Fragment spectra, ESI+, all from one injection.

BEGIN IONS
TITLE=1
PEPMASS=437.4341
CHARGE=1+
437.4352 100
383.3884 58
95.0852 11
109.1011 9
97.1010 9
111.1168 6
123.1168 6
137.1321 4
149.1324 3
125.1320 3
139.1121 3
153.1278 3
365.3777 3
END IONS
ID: Formula candidates: C29H57O2+, score 0.88. Assuming C29H57O2+: main product ions: 383.3884 C25H51O2+, 365.3777 C25H49O+, 153.1278 C10H17O+, 149.1324 C11H17+, 139.1121 C9H15O+, 137.1321 C10H17+, 125.1320 C9H17+, 123.1168 C9H15+, 111.1168 C8H15+, 109.1011 C8H13+, 97.1010 C7H13+, 95.0852 C7H11+. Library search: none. RT 3592 s.

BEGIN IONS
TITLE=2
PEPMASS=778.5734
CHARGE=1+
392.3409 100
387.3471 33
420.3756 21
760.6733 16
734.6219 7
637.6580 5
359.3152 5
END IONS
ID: Composition C45H81NO7P+; not identified further. Likely class: Glycerophospholipids. A better scan would help confirm this. RT 3582 s.
Peak assignments: 387.3471: C23H47O4+; 359.3152: C21H43O4+

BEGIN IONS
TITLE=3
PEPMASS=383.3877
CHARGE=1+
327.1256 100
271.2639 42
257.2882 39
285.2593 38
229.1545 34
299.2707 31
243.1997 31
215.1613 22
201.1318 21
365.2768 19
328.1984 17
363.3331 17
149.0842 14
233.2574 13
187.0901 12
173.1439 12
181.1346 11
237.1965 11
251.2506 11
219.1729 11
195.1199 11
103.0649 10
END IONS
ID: Ion formula probably C25H51O2+. Some main peaks are unassigned, so the spectrum may be mixed. RT 3592 s.

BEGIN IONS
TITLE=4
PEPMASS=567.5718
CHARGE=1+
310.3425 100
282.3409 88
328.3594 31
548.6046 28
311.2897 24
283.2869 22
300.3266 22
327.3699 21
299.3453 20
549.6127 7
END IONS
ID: Ion formula probably C36H73N2O2+. The selected precursor is its M+2 isotope peak. RT 3620 s.

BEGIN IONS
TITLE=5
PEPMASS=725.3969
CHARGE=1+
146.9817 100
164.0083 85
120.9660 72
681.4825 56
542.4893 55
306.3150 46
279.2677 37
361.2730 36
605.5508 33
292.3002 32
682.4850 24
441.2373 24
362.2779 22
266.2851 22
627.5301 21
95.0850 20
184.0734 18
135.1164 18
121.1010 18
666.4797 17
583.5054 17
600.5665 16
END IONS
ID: Small ions: 135.1164 C10H15+, 121.1010 C9H13+, 95.0850 C7H11+. Formula: undetermined. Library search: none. RT 3579 s.

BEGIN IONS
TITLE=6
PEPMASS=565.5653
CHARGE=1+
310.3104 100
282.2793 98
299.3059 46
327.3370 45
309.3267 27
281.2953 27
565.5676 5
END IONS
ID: Likely N-[2-(hexadecanoylamino)ethyl]octadecanamide, CCCCCCCCCCCCCCCCCC(=O)NCCNC(=O)CCCCCCCCCCCCCCC or a close isomer (C36H72N2O2, [M+H]+). Likely class: Fatty Acyls. RT 3617 s.
Structure candidates for C36H72N2O2 [M+H]+, most likely first: 73% N-[2-(hexadecanoylamino)ethyl]octadecanamide, CCCCCCCCCCCCCCCCCC(=O)NCCNC(=O)CCCCCCCCCCCCCCC; 27% other
Peak assignments: 565.5676: precursor; 327.3370: C20H43N2O+; 310.3104: C20H40NO+; 309.3267: C20H41N2+; 299.3059: C18H39N2O+; 282.2793: C18H36NO+; 281.2953: C18H37N2+

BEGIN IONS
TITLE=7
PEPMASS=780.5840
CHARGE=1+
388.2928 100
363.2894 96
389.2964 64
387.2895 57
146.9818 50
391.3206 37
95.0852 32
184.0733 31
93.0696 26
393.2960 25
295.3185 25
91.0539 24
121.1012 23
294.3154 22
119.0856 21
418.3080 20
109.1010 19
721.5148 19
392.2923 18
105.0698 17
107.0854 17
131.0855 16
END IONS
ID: Small ions: 131.0855 C10H11+, 121.1012 C9H13+, 119.0856 C9H11+, 109.1010 C8H13+, 107.0854 C8H11+, 105.0698 C8H9+, 95.0852 C7H11+, 93.0696 C7H9+, 91.0539 C7H7+. Formula: undetermined. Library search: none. RT 3572 s.

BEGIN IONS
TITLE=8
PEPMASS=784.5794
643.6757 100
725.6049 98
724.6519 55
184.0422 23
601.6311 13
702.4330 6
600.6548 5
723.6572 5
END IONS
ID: Ion formula probably C42H84NNaO8P+. Another ion of the same compound would help confirm this. Some main peaks are unassigned, so the spectrum may be mixed. RT 3564 s.

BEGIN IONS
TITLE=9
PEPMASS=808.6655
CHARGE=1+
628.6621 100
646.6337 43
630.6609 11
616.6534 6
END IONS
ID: Composition C48H90NO8+; not identified further. A better scan would help confirm this. RT 3622 s.

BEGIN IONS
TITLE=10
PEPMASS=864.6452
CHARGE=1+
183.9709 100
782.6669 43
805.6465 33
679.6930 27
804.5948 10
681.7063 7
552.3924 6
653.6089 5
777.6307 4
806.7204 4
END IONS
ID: Ion formula probably C50H91NO8P+. A better scan would help confirm this. RT 3607 s.

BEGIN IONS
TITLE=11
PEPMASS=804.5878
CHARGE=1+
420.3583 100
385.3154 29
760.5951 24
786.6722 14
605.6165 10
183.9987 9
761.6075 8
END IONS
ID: Composition C47H83NO7P+; not identified further. Likely class: Glycerophospholipids. A better scan would help confirm this. RT 3628 s.
Peak assignments: 420.3583: C23H51NO3P+

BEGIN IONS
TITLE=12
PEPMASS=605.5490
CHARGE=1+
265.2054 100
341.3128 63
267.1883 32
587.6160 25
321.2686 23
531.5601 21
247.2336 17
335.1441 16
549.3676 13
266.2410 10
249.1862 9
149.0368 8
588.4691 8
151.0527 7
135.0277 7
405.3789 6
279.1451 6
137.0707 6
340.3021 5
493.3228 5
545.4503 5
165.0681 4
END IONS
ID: Composition C39H73O4+; not identified further. A better scan would help confirm this. RT 3598 s.

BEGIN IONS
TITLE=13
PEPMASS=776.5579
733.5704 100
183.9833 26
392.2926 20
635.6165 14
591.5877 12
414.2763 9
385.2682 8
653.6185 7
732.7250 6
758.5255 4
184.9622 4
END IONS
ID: Ion formula probably C45H79NO7P+. Some main peaks are unassigned, so the spectrum may be mixed. RT 3565 s.

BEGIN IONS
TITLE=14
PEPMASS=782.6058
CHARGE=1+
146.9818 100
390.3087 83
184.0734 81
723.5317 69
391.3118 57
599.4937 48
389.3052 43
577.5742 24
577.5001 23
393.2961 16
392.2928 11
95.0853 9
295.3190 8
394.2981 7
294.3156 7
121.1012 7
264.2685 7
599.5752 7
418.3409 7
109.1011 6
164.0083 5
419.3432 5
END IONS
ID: Ion formula probably C45H85NO7P+. A better scan would help confirm this. RT 3610 s.
Peak assignments: 723.5317: C42H76O7P+ (loss of C3H9N); 599.5752: C41H75O2+; 392.2928: C20H43NO4P+; 389.3052: C25H41O3+; 294.3156: C20H40N+; 264.2685: C18H34N+; 184.0734: C5H15NO4P+; 121.1012: C9H13+; 109.1011: C8H13+; 95.0853: C7H11+

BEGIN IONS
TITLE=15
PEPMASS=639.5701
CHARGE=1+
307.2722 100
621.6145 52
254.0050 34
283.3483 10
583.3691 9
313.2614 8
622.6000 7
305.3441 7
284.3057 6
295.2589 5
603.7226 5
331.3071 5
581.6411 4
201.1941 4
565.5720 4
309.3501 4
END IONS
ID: Ion formula probably C43H75O3+. A better scan would help confirm this. Some main peaks are unassigned, so the spectrum may be mixed. RT 3631 s.

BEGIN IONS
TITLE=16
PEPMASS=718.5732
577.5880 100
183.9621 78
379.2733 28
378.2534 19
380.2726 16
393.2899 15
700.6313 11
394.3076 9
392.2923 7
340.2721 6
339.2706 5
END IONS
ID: Composition C40H81NO7P+; not identified further. A better scan would help confirm this. RT 3576 s.

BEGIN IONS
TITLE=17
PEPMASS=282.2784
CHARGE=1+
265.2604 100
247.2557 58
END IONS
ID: Composition C18H36NO+; not identified further. A better scan would help confirm this. RT 3619 s.

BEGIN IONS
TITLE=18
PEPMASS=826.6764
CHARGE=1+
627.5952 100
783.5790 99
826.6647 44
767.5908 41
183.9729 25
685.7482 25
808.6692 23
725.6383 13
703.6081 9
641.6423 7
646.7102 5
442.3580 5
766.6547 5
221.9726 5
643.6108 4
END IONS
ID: A weak lead: HexCer 42:1;O4, C48H93NO10, [M+H-H2O]+. RT 3625 s.

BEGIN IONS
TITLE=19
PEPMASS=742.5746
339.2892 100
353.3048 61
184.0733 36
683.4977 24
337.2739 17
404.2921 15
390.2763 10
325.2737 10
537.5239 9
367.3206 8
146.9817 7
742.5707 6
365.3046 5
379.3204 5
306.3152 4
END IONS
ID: Ion formula probably C42H81NO7P+. RT 3577 s.
Peak assignments: 742.5707: precursor; 683.4977: C39H72O7P+ (loss of C3H9N); 537.5239: C35H69O3+; 404.2921: C21H43NO4P+; 390.2763: C20H41NO4P+; 379.3204: C24H43O3+; 367.3206: C23H43O3+; 365.3046: C23H41O3+; 353.3048: C22H41O3+; 339.2892: C21H39O3+; 337.2739: C21H37O3+; 325.2737: C20H37O3+; 306.3152: C21H40N+; 184.0733: C5H15NO4P+

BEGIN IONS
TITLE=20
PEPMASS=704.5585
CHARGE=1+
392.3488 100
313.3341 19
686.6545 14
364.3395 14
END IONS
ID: Ion formula probably C39H79NO7P+. A better scan would help confirm this. RT 3622 s.

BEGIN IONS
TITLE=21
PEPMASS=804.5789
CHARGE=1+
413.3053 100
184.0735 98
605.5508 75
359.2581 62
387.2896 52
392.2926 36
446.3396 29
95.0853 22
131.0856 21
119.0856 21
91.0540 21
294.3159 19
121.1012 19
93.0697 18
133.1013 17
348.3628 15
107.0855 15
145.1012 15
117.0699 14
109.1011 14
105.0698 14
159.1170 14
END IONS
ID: Small ions: 159.1170 C12H15+, 145.1012 C11H13+, 133.1013 C10H13+, 131.0856 C10H11+, 121.1012 C9H13+, 119.0856 C9H11+, 117.0699 C9H9+, 109.1011 C8H13+, 107.0855 C8H11+, 105.0698 C8H9+, 95.0853 C7H11+, 93.0697 C7H9+, 91.0540 C7H7+. Formula: undetermined. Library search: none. RT 3566 s.

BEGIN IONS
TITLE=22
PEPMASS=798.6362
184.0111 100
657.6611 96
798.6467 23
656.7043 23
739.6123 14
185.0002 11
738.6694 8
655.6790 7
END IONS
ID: Ion formula probably C46H89NO7P+. A better scan would help confirm this. Some main peaks are unassigned, so the spectrum may be mixed. RT 3575 s.

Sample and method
Source: Homo sapiens
MS platform: LTQ Orbitrap Velos
Material: Calu-3 2B4 cells
Treatment: MERS-CoV delta4b mutant infection
Time: 7 hours
Method: lipidomics, positive mode
Dataset: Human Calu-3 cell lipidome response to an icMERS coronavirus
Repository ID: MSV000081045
